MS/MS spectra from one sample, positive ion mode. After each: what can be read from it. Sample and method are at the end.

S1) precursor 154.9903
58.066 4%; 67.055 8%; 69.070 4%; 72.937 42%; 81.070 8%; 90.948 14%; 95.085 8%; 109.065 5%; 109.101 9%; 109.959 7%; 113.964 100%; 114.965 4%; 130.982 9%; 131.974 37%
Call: Reads as inorganic or metal-containing ion. Elutes at 90 s.

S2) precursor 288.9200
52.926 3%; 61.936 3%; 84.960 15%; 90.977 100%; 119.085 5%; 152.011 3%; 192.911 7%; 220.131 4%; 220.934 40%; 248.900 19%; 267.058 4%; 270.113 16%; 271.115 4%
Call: Reads as inorganic or metal-containing ion. Elutes at 90 s.

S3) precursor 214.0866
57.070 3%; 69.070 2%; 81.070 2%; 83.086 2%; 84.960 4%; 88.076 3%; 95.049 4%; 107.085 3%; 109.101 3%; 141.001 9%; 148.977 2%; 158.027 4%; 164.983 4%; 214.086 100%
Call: Ion formula probably C13H12NO2+. Another ion of the same compound would help confirm this. Elutes at 89 s.

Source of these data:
Acquired on: Q Exactive
Run type: standard
Material: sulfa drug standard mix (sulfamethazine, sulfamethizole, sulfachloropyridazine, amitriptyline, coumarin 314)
Project: ONR RatStudy
Keywords: Sleep Deprivation
MassIVE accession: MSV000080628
